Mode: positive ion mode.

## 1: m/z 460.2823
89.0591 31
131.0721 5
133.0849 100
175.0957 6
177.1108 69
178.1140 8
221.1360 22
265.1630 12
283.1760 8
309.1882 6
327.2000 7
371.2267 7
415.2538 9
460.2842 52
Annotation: [M+H]+ of C20H42O11, probably decaethylene glycol, OCCOCCOCCOCCOCCOCCOCCOCCOCCOCCO. The selected precursor is its M+1 isotope peak. RT = 2.7 min

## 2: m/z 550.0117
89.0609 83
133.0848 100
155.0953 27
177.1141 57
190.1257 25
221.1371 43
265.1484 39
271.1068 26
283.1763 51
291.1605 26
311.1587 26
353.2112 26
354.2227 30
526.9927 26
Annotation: Low-mass fragments fit 89.0609 C4H9O2+. Possible markers: 89.0609 (polyethylene glycol unit). No confident formula. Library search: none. RT = 4.4 min

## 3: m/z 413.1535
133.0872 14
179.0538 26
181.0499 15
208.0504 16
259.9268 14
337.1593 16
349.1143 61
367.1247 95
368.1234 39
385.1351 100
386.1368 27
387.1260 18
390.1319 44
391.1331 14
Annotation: Tentative formulas, best first: C18H25N2O9+ 0.11. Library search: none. RT = 5.2 min

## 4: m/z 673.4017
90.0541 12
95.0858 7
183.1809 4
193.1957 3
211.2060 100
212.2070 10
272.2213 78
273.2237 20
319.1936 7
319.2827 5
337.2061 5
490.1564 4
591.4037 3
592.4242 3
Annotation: Low-mass fragments fit 95.0858 C7H11+, 90.0541 C3H8NO2+. No confident formula. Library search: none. RT = 5.8 min

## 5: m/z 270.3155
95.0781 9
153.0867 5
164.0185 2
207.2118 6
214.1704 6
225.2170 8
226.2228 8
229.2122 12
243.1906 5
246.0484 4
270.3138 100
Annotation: Best ion formula, uncertain: C18H40N+. RT = 6.5 min

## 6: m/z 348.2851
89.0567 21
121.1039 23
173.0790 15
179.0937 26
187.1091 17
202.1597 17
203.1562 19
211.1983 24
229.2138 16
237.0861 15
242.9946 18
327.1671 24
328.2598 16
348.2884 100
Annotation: Composition C20H39NNaO2+; not identified further. Another ion of the same compound would help confirm this. RT = 7.0 min

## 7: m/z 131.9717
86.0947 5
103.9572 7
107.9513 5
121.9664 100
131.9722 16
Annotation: Reads as inorganic or metal-containing ion. This scan alone may not settle the call. RT = 7.5 min

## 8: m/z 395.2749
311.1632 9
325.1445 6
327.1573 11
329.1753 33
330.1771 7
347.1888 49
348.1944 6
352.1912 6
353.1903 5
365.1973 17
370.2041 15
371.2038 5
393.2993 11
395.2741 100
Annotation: Composition C21H40NaO5+; not identified further. Another ion of the same compound would help confirm this. Much of the strong signal is not assigned to this ion. RT = 7.7 min

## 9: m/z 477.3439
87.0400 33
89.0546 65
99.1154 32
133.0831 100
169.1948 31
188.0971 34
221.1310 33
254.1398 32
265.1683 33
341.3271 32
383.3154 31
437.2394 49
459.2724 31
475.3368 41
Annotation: Low-mass fragments fit 169.1948 C12H25+, 99.1154 C7H15+. No confident formula. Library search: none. RT = 8.4 min

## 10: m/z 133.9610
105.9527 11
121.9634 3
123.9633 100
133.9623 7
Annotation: Reads as inorganic or metal-containing ion. RT = 9.0 min

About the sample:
Organism: Homo sapiens
Acquired on: maXis
Preparation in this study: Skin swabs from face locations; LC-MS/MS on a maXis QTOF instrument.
Time: day 14, 84 hours after use
Treatment: Colgate facial cleanser
Material: facial skin swab
Study: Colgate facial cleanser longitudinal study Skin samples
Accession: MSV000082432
